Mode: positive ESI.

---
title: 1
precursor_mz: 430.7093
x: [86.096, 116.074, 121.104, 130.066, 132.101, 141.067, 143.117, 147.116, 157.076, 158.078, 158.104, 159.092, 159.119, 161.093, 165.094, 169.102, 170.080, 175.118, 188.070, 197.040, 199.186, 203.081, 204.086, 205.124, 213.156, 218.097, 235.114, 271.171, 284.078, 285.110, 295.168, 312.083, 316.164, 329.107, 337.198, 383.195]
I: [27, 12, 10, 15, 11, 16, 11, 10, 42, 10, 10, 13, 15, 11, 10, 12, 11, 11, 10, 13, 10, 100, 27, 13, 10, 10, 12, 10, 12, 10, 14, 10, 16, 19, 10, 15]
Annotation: Small ions: 169.102 C13H13+, 159.092 C10H11N2+, 157.076 C10H9N2+, 130.066 C9H8N+, 86.096 C5H12N+. Commonly read as 130.066 (indole methylene), 86.096 (leucine or isoleucine immonium), though other structures fit. RT = 118 s

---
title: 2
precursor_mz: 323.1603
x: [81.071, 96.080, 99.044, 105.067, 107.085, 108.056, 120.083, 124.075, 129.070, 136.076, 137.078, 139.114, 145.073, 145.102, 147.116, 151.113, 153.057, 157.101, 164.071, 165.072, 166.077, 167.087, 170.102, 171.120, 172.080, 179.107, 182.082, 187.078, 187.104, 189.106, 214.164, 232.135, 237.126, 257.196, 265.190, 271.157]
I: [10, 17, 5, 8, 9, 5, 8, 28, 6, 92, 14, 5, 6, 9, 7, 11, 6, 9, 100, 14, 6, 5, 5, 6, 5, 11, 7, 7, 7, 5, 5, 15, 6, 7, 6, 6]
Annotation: C16H23N2O5+; most likely C16H22N2O5 as [M+H]+. No structure assigned. RT = 119 s.
Peak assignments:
- 81.071 = C6H9+
- 99.044 = C5H7O2+
- 107.085 = C8H11+
- 124.075 = C7H10NO+ (C9H13NO4 lost)
- 129.070 = C10H9+ (C6H14N2O5 lost)
- 136.076 = C8H10NO+ (C8H13NO4 lost)
- 145.102 = C11H13+ (C5H10N2O5 lost)
- 147.116 = C11H15+ (C5H8N2O5 lost)
- 151.113 = C10H15O+ (C6H8N2O4 lost)
- 157.101 = C12H13+ (C4H10N2O5 lost)
- 164.071 = C9H10NO2+ (C7H13NO3 lost)
- 167.087 = C13H11+ (C3H12N2O5 lost)
- 179.107 = C11H15O2+ (C5H8N2O3 lost)
- 182.082 = C9H12NO3+ (C7H11NO2 lost)
- 232.135 = C14H18NO2+ (C2H5NO3 lost)

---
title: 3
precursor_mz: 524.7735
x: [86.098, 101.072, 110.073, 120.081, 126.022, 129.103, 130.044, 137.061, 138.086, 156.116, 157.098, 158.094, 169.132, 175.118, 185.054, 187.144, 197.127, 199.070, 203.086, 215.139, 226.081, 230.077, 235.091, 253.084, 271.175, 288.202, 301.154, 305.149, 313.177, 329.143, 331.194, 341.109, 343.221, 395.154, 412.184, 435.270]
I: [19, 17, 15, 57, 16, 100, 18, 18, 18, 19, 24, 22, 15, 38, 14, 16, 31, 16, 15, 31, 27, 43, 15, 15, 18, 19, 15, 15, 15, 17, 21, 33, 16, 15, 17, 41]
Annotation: Small ions: 120.081 C8H10N+, 101.072 C4H9N2O+, 86.098 C5H12N+. Commonly read as 120.081 (phenylalanine immonium), 86.098 (leucine or isoleucine immonium), though other structures fit. RT = 119 s

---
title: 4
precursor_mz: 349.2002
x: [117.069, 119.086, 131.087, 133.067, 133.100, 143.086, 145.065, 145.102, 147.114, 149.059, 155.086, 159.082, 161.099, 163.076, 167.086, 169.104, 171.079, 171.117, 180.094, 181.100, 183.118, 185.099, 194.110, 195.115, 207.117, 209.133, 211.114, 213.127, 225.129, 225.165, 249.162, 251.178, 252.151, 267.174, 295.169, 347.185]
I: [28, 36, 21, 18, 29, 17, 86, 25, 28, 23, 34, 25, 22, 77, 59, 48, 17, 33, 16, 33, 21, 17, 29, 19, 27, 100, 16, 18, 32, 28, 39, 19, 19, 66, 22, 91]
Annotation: C20H29O5+; most likely C20H28O5 as [M+H]+. No structure assigned. RT = 120 s.
Peak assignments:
- 117.069 = C9H9+
- 119.086 = C9H11+
- 131.087 = C10H11+
- 143.086 = C11H11+
- 145.065 = C10H9O+
- 145.102 = C11H13+
- 149.059 = C9H9O2+
- 155.086 = C12H11+ (C8H18O5 lost)
- 159.082 = C11H11O+ (C9H18O4 lost)
- 163.076 = C10H11O2+ (C10H18O3 lost)
- 167.086 = C13H11+ (C7H18O5 lost)
- 171.117 = C13H15+ (C7H14O5 lost)
- 180.094 = C14H12+•
- 183.118 = C14H15+ (C6H14O5 lost)
- 213.127 = C15H17O+ (C5H12O4 lost)
- 225.165 = C17H21+ (C3H8O5 lost)
- 252.151 = C18H20O+•
- 267.174 = C19H23O+ (CH6O4 lost)
- 295.169 = C20H23O2+ (3 H2O lost)

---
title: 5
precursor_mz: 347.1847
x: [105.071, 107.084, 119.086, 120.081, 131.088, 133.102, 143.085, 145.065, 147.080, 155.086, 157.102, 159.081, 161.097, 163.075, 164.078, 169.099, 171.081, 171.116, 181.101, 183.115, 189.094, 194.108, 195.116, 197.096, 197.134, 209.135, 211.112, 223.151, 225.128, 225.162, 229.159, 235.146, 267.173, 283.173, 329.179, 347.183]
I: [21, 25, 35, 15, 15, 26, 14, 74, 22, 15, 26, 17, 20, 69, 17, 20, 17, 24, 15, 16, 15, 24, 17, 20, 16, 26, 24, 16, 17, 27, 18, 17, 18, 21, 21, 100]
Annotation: Small ions: 157.102 C12H13+, 155.086 C12H11+, 133.102 C10H13+, 120.081 C8H10N+, 119.086 C9H11+, 105.071 C8H9+. Commonly read as 120.081 (phenylalanine immonium), though other structures fit. RT = 121 s

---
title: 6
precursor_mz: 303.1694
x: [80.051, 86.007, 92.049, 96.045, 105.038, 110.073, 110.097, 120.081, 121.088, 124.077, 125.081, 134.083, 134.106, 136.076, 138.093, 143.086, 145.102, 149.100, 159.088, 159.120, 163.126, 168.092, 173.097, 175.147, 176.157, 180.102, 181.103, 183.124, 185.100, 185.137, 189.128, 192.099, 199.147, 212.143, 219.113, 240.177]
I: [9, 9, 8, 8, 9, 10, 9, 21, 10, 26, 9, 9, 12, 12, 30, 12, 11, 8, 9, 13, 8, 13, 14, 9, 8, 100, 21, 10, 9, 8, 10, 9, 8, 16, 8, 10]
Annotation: C17H23N2O3+; most likely C17H22N2O3 as [M+H]+. No structure assigned. A better scan would help confirm this. RT = 122 s.
Peak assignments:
- 80.051 = C5H6N+
- 92.049 = C6H6N+
- 96.045 = C5H6NO+
- 110.097 = C7H12N+ (C10H11NO3 lost)
- 120.081 = C8H10N+ (C9H13NO3 lost)
- 124.077 = C7H10NO+ (C10H13NO2 lost)
- 136.076 = C8H10NO+ (C9H13NO2 lost)
- 143.086 = C11H11+ (C6H12N2O3 lost)
- 145.102 = C11H13+ (C6H10N2O3 lost)
- 173.097 = C12H13O+ (C5H10N2O2 lost)
- 180.102 = C10H14NO2+ (C7H9NO lost)
- 189.128 = C13H17O+ (C4H6N2O2 lost)
- 212.143 = C15H18N+ (C2H5NO3 lost)
- 219.113 = C12H15N2O2+ (C5H8O lost)

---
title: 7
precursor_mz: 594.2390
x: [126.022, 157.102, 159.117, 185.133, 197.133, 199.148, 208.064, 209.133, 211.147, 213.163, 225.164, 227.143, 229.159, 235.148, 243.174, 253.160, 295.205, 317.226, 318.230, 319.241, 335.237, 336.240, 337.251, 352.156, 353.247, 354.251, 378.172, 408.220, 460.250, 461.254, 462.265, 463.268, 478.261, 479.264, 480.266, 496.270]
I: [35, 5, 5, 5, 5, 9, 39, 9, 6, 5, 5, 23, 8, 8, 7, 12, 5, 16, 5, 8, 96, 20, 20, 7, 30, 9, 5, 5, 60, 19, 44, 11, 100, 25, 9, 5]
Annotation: C26H44NO10S2+; most likely C26H43NO10S2 as [M+H]+. No structure assigned. RT = 123 s.
Possible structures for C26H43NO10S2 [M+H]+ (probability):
- 0.04 CC(CCC(=O)NCCS(=O)(=O)O)C1CCC2C3C(=O)CC4CC(OS(=O)(=O)O)CCC4(C)C3CC(O)C12C (in silico)
- 0.03 CC(CCC(=O)NCCS(=O)(=O)O)C1CCC2C3C(OS(=O)(=O)O)CC4CC(=O)CCC4(C)C3CC(O)C12C (in silico)
- 0.03 CC(CCC(=O)NCCS(=O)(=O)O)C1CCC2C3C(O)CC4CC(=O)CCC4(C)C3CC(OS(=O)(=O)O)C12C (in silico)
- 0.90 none of these
Peak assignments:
- 126.022 = C2H8NO3S+
- 157.102 = C12H13+
- 159.117 = C12H15+
- 185.133 = C14H17+
- 197.133 = C15H17+
- 199.148 = C15H19+
- 208.064 = C7H14NO4S+
- 209.133 = C16H17+
- 211.147 = C16H19+
- 213.163 = C16H21+
- 225.164 = C17H21+
- 227.143 = C16H19O+
- 229.159 = C16H21O+
- 235.148 = C18H19+
- 243.174 = C17H23O+
- 253.160 = C18H21O+
- 295.205 = C21H27O+
- 317.226 = C24H29+
- 319.241 = C24H31+
- 335.237 = C24H31O+
- 353.247 = C24H33O2+
- 460.250 = C23H40O7S+•

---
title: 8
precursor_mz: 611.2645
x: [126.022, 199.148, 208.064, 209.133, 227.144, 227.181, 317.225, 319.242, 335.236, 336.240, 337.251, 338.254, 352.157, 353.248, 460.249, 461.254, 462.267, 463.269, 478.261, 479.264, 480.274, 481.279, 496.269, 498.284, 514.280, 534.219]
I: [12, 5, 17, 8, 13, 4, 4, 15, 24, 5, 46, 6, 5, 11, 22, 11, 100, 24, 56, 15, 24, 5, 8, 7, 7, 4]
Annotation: C26H47N2O10S2+; most likely C26H43NO10S2 as [M+NH4]+. No structure assigned. A better scan would help confirm this. RT = 123 s.
Peak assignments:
- 126.022 = C2H8NO3S+
- 199.148 = C15H19+
- 208.064 = C7H14NO4S+
- 227.144 = C16H19O+
- 227.181 = C17H23+
- 352.157 = C18H26NO4S+
- 534.219 = C24H40NO8S2+ (C2H7NO2 lost)

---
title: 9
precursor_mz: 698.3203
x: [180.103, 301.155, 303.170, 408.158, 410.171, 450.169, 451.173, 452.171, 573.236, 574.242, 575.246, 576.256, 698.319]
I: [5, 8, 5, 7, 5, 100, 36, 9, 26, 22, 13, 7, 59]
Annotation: C35H48N5O8S+; most likely C35H47N5O8S as [M+H]+. No structure assigned. RT = 129 s.
Possible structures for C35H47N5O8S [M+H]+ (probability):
- 0.15 C=CC1=C(C)C(Cc2[nH]c(Cc3[nH]c(CC4NC(=O)C(CC)=C4C)c(C)c3CCC(=O)O)c(CCC(=O)NCCS(=O)(=O)O)c2C)NC1=O (in silico)
- 0.85 none of these
Peak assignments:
- 180.103 = C10H14NO2+
- 303.170 = C17H23N2O3+
- 576.256 = C32H38N3O5S+ (C3H10N2O3 lost)
- 698.319 = C35H48N5O8S+ precursor

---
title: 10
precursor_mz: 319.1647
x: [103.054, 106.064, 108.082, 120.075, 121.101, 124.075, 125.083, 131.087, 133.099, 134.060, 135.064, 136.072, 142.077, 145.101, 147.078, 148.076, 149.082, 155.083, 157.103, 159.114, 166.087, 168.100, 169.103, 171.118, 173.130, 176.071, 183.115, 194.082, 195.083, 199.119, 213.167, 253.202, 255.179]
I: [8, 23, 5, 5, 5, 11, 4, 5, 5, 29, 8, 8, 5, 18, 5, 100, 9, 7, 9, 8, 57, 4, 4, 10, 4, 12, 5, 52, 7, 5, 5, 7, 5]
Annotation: C17H23N2O4+; most likely C17H22N2O4 as [M+H]+. No structure assigned. RT = 130 s.
Peak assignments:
- 103.054 = C8H7+
- 108.082 = C7H10N+
- 121.101 = C9H13+ (C8H10N2O4 lost)
- 124.075 = C7H10NO+ (C10H13NO3 lost)
- 133.099 = C5H13N2O2+ (C12H10O2 lost)
- 134.060 = C8H8NO+ (C9H15NO3 lost)
- 145.101 = C11H13+ (C6H10N2O4 lost)
- 147.078 = C5H11N2O3+ (C12H12O lost)
- 148.076 = C9H10NO+ (C8H13NO3 lost)
- 157.103 = C12H13+ (C5H10N2O4 lost)
- 159.114 = C7H15N2O2+ (C10H8O2 lost)
- 166.087 = C9H12NO2+ (C8H11NO2 lost)
- 169.103 = C13H13+ (C4H10N2O4 lost)
- 171.118 = C13H15+ (C4H8N2O4 lost)
- 173.130 = C8H17N2O2+ (C9H6O2 lost)
- 176.071 = C10H10NO2+ (C7H13NO2 lost)
- 194.082 = C10H12NO3+ (C7H11NO lost)

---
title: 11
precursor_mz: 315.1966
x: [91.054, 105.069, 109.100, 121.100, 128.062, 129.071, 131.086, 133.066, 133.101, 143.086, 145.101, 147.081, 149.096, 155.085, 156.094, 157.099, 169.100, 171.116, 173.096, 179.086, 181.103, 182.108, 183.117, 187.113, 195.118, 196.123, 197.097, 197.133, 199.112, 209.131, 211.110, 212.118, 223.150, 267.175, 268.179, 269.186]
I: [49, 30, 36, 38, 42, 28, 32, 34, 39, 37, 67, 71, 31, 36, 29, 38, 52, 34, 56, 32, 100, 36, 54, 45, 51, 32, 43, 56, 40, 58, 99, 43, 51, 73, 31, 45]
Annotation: The ion is C20H27O3+. RT = 131 s.
Peak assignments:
- 91.054 = C7H7+
- 121.100 = C9H13+ (C11H14O3 lost)
- 128.062 = C10H8+•
- 129.071 = C10H9+ (C10H18O3 lost)
- 131.086 = C10H11+ (C10H16O3 lost)
- 133.066 = C9H9O+ (C11H18O2 lost)
- 133.101 = C10H13+ (C10H14O3 lost)
- 143.086 = C11H11+ (C9H16O3 lost)
- 145.101 = C11H13+ (C9H14O3 lost)
- 147.081 = C10H11O+ (C10H16O2 lost)
- 149.096 = C10H13O+ (C10H14O2 lost)
- 156.094 = C12H12+•
- 173.096 = C12H13O+ (C8H14O2 lost)
- 183.117 = C14H15+ (C6H12O3 lost)
- 187.113 = C13H15O+ (C7H12O2 lost)
- 195.118 = C15H15+ (C5H12O3 lost)
- 197.097 = C14H13O+ (C6H14O2 lost)
- 197.133 = C15H17+ (C5H10O3 lost)
- 199.112 = C14H15O+ (C6H12O2 lost)
- 223.150 = C17H19+ (C3H8O3 lost)
- 267.175 = C19H23O+ (CH4O2 lost)

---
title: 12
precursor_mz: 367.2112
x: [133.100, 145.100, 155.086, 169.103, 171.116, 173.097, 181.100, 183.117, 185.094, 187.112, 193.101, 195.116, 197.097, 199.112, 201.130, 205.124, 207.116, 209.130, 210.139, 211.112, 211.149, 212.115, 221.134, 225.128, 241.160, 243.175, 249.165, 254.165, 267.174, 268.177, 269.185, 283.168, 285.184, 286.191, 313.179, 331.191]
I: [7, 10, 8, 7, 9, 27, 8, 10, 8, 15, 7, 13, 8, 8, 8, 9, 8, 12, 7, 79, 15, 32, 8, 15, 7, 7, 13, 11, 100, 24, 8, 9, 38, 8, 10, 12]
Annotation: C20H31O6+; most likely C20H30O6 as [M+H]+. No structure assigned. RT = 133 s

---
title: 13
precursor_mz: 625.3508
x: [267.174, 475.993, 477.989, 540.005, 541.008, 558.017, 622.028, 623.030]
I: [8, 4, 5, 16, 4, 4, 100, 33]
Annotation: Best ion formula, uncertain: C40H49O6+. A better scan would help confirm this. Some main peaks are unassigned, so the spectrum may be mixed. RT = 135 s

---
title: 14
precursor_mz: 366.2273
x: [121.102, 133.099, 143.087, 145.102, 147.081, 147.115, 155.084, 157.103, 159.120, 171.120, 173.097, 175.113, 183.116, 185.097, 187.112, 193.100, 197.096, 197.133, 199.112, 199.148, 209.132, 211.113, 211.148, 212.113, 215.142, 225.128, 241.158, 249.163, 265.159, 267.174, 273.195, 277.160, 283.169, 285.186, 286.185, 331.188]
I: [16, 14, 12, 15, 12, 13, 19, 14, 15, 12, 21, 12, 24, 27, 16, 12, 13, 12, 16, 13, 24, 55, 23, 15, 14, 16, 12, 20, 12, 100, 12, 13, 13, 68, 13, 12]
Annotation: C20H32NO5+; most likely C20H28O5 as [M+NH4]+. No structure assigned. RT = 135 s.
Possible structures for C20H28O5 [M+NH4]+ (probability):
- 0.08 CC(CO)c1cc2c(cc1O)C1(C)C(O)CCC(C)(C(=O)O)C1CC2
- 0.04 CC(O)(CO)c1ccc2c(c1)C(O)CC1C(C)(C(=O)O)CCCC21C (in silico)
- 0.88 none of these
Peak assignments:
- 121.102 = C9H13+
- 143.087 = C11H11+
- 145.102 = C11H13+
- 147.081 = C10H11O+
- 173.097 = C12H13O+ (C8H19NO4 lost)
- 175.113 = C12H15O+ (C8H17NO4 lost)
- 183.116 = C14H15+ (C6H17NO5 lost)
- 185.097 = C13H13O+ (C7H19NO4 lost)
- 187.112 = C13H15O+ (C7H17NO4 lost)
- 197.096 = C14H13O+ (C6H19NO4 lost)
- 197.133 = C15H17+ (C5H15NO5 lost)
- 199.112 = C14H15O+ (C6H17NO4 lost)
- 199.148 = C15H19+ (C5H13NO5 lost)
- 215.142 = C15H19O+ (C5H13NO4 lost)
- 241.158 = C17H21O+ (C3H11NO4 lost)
- 249.163 = C19H21+ (CH11NO5 lost)
- 265.159 = C19H21O+ (CH11NO4 lost)
- 267.174 = C19H23O+ (CH9NO4 lost)
- 277.160 = C20H21O+ (H11NO4 lost)
- 283.169 = C19H23O2+ (CH9NO3 lost)
- 285.186 = C19H25O2+ (CH7NO3 lost)

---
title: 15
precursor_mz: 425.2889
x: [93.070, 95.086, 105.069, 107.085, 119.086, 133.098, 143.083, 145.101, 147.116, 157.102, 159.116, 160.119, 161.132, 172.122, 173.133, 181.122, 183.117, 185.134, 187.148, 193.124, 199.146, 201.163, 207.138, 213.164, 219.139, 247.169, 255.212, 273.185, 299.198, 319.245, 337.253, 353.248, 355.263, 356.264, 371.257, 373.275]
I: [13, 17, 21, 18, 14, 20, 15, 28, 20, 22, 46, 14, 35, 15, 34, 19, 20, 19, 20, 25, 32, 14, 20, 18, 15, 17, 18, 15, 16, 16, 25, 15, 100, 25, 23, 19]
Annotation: C24H41O6+; most likely C24H40O6 as [M+H]+. No structure assigned. RT = 144 s.
Peak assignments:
- 93.070 = C7H9+
- 95.086 = C7H11+
- 107.085 = C8H11+
- 119.086 = C9H11+
- 145.101 = C11H13+
- 157.102 = C12H13+
- 159.116 = C12H15+
- 161.132 = C12H17+
- 173.133 = C13H17+
- 181.122 = C11H17O2+
- 183.117 = C14H15+
- 185.134 = C14H17+
- 187.148 = C14H19+
- 193.124 = C12H17O2+
- 201.163 = C15H21+
- 207.138 = C13H19O2+
- 213.164 = C16H21+
- 219.139 = C14H19O2+
- 247.169 = C16H23O2+ (C8H18O4 lost)
- 353.248 = C24H33O2+ (H8O4 lost)
- 371.257 = C24H35O3+ (3 H2O lost)

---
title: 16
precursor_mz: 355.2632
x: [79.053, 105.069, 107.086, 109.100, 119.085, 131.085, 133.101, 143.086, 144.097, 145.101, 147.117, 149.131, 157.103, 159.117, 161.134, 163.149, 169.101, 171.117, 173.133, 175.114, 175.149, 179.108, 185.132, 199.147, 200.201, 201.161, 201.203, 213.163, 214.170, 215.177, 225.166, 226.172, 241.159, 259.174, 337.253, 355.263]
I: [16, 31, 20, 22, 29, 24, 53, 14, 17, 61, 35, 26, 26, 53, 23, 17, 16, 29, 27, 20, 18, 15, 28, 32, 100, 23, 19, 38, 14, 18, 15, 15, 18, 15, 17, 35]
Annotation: The ion is C24H35O2+. Possibly formed in the source. RT = 147 s.
Peak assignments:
- 107.086 = C8H11+
- 119.085 = C9H11+
- 133.101 = C10H13+
- 143.086 = C11H11+
- 145.101 = C11H13+
- 147.117 = C11H15+
- 159.117 = C12H15+ (C12H20O2 lost)
- 163.149 = C12H19+ (C12H16O2 lost)
- 169.101 = C13H13+ (C11H22O2 lost)
- 171.117 = C13H15+ (C11H20O2 lost)
- 173.133 = C13H17+ (C11H18O2 lost)
- 175.149 = C13H19+ (C11H16O2 lost)
- 179.108 = C11H15O2+ (C13H20 lost)
- 185.132 = C14H17+ (C10H18O2 lost)
- 199.147 = C15H19+ (C9H16O2 lost)
- 213.163 = C16H21+ (C8H14O2 lost)
- 226.172 = C17H22+•
- 241.159 = C17H21O+ (C7H14O lost)
- 337.253 = C24H33O+ (H2O lost)
- 355.263 = C24H35O2+ precursor

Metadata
Source: Mus musculus
Mass spectrometer: impact
Genotype: ApoE knockout
Material: feces
Dataset: ApoE-Knockout Mice Hypoxia Antibiotics
